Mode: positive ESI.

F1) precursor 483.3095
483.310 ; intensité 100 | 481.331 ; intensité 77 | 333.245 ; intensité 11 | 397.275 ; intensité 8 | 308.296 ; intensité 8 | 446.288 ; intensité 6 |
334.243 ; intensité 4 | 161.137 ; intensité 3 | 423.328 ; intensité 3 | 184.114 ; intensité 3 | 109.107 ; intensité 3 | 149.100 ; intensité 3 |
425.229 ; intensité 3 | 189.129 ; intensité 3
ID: Composition C28H44NaO5+; not identified further. This ion alone may not settle the call. tR 6.6 min.

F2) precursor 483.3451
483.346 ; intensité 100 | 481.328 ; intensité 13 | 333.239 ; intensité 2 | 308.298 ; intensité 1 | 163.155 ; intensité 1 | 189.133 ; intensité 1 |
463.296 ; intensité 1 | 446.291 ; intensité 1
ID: Candidate ion formulas, none certain: C26H47N2O6+ (66% of fragment height). tR 6.7 min.

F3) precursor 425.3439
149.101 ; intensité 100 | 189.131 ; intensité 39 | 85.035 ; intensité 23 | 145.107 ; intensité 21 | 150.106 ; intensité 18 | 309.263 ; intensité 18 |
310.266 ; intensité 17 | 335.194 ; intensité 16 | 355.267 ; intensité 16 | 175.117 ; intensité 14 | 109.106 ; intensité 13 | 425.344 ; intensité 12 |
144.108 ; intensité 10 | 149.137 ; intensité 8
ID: Best ion formula, uncertain: C29H45O2+. Much of the strong signal is not assigned to this ion. tR 6.7 min.

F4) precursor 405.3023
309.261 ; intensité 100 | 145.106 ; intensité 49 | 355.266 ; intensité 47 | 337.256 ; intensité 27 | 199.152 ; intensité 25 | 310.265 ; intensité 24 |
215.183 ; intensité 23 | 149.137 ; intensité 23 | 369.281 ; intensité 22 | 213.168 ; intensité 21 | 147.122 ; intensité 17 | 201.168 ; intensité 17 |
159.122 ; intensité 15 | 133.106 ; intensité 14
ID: Composition C25H41O4+; not identified further. This scan alone may not settle the call. Much of the strong signal is not assigned to this ion. tR 6.7 min.

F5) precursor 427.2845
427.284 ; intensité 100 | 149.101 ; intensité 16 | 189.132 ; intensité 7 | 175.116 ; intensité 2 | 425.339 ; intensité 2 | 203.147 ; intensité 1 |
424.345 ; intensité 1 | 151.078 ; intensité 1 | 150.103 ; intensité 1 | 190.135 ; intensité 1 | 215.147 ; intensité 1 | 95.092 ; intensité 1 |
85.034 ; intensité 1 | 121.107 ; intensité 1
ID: Best ion formula, uncertain: C25H40NaO4+. This ion alone may not settle the call. tR 6.7 min.

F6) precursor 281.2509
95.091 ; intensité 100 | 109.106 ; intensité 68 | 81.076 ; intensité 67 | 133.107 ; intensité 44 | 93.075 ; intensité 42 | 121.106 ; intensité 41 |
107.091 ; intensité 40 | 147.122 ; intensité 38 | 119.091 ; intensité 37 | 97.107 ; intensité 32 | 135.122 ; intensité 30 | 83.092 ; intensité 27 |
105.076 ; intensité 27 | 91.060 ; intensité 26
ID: Composition C18H33O2+; not identified further. Much of the strong signal is not assigned to this ion. tR 6.8 min.

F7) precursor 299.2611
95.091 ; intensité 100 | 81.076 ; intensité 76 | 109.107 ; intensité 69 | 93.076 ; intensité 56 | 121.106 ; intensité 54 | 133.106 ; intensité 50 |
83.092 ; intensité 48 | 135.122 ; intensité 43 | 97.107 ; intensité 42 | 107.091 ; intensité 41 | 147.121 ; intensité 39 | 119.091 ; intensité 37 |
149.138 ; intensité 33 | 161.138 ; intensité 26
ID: Composition C18H35O3+; not identified further. This ion alone may not settle the call. Much of the strong signal is not assigned to this ion. tR 6.8 min.

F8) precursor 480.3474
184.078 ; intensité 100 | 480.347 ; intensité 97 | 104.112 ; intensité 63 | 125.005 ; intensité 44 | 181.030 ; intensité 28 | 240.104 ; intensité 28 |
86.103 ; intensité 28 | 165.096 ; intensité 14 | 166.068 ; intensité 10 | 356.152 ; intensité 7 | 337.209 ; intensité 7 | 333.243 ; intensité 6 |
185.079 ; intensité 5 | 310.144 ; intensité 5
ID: Composition C24H51NO6P+; not identified further. This scan alone may not settle the call. Much of the strong signal is not assigned to this ion. tR 6.9 min.

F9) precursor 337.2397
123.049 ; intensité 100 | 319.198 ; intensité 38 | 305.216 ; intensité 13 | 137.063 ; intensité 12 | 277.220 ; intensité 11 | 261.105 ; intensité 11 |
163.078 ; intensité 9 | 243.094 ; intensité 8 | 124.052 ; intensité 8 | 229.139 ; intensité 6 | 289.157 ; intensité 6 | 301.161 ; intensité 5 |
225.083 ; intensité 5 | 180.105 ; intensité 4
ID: Best ion formula, uncertain: C20H33O4+. Much of the strong signal is not assigned to this ion. tR 6.9 min.

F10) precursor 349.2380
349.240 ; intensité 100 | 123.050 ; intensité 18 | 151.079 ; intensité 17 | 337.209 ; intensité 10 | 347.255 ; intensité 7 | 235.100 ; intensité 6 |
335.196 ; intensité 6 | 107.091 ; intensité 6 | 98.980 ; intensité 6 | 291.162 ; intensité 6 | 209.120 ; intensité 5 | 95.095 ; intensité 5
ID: Best ion formula, uncertain: C21H33O4+. This scan alone may not settle the call. tR 6.9 min.

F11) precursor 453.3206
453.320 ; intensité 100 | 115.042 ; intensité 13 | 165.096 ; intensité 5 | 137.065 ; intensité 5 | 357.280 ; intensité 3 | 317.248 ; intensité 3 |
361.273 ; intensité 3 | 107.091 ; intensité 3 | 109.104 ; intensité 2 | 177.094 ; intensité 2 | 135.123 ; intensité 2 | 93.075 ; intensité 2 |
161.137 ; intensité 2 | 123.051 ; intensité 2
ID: Composition C24H46NaO6+; not identified further. This scan alone may not settle the call. tR 6.9 min.

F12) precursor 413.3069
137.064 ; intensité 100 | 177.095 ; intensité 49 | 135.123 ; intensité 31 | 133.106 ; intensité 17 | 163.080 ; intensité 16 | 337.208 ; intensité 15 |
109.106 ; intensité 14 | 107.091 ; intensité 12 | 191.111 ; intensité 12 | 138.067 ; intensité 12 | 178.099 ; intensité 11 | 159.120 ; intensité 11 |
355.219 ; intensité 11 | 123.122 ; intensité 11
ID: No confident match or formula. tR 7.0 min.

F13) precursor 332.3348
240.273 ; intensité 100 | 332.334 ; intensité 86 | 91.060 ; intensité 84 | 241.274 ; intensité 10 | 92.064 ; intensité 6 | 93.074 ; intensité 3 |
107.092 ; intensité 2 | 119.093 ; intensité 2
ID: Composition C23H42N+; not identified further. This scan alone may not settle the call. Much of the strong signal is not assigned to this ion. tR 7.0 min.

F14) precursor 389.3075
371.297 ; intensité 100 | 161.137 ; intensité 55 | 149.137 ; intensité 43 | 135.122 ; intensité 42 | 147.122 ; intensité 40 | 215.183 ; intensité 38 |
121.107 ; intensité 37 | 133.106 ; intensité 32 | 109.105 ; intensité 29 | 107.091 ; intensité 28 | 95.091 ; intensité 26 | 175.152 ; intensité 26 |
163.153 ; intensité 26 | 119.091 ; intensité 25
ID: Likely Methyl Deoxycholate, COC(=O)CCC(C)C1CCC2C3CCC4CC(O)CCC4(C)C3CC(O)C12C or a close isomer (C25H42O4, [M+H-H2O]+). Much of the strong signal is not assigned to this ion. tR 7.1 min.

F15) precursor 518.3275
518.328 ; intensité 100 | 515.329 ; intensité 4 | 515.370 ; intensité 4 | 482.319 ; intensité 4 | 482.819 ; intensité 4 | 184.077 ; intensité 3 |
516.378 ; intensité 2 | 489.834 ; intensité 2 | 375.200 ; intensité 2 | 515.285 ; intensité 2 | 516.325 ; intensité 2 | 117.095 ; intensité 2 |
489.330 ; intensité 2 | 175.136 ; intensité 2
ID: Best ion formula, uncertain: C26H49NO7P+. This scan alone may not settle the call. tR 7.1 min.

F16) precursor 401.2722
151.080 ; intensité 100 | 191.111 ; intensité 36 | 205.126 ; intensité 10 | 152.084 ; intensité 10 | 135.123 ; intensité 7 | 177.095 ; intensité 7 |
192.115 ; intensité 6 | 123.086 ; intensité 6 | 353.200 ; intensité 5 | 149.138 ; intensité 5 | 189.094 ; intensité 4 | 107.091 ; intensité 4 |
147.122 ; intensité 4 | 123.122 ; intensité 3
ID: Best ion formula, uncertain: C23H38NaO4+. This ion alone may not settle the call. Much of the strong signal is not assigned to this ion. tR 7.2 min.

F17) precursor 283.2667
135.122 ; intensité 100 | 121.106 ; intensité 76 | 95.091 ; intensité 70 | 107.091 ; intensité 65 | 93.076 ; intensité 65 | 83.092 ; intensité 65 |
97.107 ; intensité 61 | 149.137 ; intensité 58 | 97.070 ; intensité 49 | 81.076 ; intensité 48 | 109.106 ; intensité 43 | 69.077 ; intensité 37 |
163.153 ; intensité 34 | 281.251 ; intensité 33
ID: Best ion formula, uncertain: C18H35O2+. This scan alone may not settle the call. Much of the strong signal is not assigned to this ion. tR 7.3 min.

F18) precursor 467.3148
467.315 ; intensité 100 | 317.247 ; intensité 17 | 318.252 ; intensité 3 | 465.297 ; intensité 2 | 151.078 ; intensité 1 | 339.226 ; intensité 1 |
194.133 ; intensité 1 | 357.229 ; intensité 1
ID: Best ion formula, uncertain: C28H44NaO4+. This scan alone may not settle the call. tR 7.3 min.

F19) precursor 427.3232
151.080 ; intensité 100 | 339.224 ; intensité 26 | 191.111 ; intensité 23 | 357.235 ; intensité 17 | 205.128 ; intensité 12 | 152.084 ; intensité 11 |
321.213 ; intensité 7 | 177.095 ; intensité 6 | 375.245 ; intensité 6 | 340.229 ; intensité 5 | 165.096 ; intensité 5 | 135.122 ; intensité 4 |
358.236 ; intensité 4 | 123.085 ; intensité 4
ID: C28H43O3+; most likely C28H42O3 as [M+H]+. No structure assigned. Much of the strong signal is not assigned to this ion. tR 7.3 min.

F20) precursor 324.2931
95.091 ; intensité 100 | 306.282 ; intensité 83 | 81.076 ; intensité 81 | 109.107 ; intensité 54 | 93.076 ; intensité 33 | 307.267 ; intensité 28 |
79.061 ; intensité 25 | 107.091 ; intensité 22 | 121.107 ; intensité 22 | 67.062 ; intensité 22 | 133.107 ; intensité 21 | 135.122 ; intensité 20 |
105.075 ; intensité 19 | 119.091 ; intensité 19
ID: Best ion formula, uncertain: C20H38NO2+. This scan alone may not settle the call. Much of the strong signal is not assigned to this ion. tR 7.3 min.

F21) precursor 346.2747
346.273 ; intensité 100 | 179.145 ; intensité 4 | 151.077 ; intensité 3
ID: Best ion formula, uncertain: C22H36NO2+. This scan alone may not settle the call. tR 7.3 min.
Peak formulas, by exact mass: m/z 346.273 C22H36NO2+ (precursor); m/z 179.145 C12H19O+ (loss of C10H17NO); m/z 151.077 C9H11O2+ (loss of C13H25N)

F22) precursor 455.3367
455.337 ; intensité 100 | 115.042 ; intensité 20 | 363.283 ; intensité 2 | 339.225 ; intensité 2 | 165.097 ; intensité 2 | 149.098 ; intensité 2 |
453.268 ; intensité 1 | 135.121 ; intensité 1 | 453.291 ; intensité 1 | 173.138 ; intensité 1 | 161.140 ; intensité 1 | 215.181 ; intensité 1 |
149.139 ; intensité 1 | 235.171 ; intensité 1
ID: Composition C24H48NaO6+; not identified further. This scan alone may not settle the call. tR 7.3 min.

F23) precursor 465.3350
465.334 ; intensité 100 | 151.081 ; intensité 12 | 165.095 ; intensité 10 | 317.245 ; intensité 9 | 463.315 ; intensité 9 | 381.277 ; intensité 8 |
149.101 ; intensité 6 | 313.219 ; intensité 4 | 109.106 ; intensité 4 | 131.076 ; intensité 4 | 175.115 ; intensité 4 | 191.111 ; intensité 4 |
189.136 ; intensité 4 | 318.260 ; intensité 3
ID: Best ion formula, uncertain: C29H46NaO3+. This ion alone may not settle the call. tR 7.4 min.

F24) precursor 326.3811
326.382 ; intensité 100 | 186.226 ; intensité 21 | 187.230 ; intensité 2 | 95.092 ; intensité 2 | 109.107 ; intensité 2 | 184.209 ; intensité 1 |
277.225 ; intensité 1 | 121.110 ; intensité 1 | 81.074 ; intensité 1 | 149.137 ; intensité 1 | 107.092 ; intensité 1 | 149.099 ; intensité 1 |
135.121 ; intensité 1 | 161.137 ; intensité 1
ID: Best ion formula, uncertain: C22H48N+. tR 7.5 min.

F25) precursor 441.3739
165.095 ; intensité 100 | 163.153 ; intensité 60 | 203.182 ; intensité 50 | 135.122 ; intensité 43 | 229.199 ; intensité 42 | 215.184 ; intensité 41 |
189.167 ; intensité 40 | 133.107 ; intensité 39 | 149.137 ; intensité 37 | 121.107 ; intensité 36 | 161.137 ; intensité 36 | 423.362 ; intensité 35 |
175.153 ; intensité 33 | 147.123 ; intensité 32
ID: Composition C30H49O2+; not identified further. This scan alone may not settle the call. Much of the strong signal is not assigned to this ion. tR 7.5 min.

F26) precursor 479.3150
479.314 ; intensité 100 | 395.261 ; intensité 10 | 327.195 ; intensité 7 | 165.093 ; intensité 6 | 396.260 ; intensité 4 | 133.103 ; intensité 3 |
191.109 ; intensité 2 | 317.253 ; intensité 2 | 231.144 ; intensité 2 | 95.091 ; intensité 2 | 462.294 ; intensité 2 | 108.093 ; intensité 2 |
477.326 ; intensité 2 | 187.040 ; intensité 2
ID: C29H44NaO4+; most likely C29H44O4 as [M+Na]+. No structure assigned. tR 7.6 min.
Peak formulas, by exact mass: m/z 479.314 C29H44NaO4+ (precursor); m/z 191.109 C12H15O2+; m/z 187.040 C11H7O3+; m/z 165.093 C10H13O2+; m/z 133.103 C10H13+
Structure candidates for C29H44O4 [M+Na]+, most likely first: 8% CC(C)=CC(O)C(O)C(C)=CCCC(C)=CCCC1(C)CCc2c(C)c(O)c(C)c(C)c2O1 (in silico); 4% CC(=CCCC(C)=CCCC1(C)CCc2c(C)c(O)c(C)c(C)c2O1)CCC=C(CO)CO; 88% not listed

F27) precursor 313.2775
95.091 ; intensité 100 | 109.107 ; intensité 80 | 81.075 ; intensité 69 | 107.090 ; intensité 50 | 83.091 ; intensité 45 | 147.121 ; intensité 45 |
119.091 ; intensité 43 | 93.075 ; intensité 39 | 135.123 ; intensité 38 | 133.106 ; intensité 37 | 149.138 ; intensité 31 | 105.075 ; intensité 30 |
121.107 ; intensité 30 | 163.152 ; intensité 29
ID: Best ion formula, uncertain: C19H37O3+. Much of the strong signal is not assigned to this ion. tR 7.7 min.

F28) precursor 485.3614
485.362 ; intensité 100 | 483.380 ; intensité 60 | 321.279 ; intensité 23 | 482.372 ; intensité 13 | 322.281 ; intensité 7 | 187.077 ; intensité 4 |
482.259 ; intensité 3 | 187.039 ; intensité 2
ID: Best ion formula, uncertain: C29H50NaO4+. This ion alone may not settle the call. tR 8.1 min.

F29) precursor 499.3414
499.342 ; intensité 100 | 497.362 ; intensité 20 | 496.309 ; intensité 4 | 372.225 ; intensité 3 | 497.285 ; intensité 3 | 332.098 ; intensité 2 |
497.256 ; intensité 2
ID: Best ion formula, uncertain: C29H48NaO5+. This scan alone may not settle the call. tR 8.1 min.

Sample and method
Source: Mus musculus
Instrument: impact
Run details: infection phase: post; health: Chagas disease (infected); time: day 28 post-infection; material: feces; latitude and longitude as deposited: 32.84 N, 117.26 W; extract: 50% methanol; treatment: Trypanosoma cruzi infection (CL+Luc); method: LC-MS C18 positive ESI, maXis Impact
Tags: Chagas, fecal, Trypanosoma cruzi
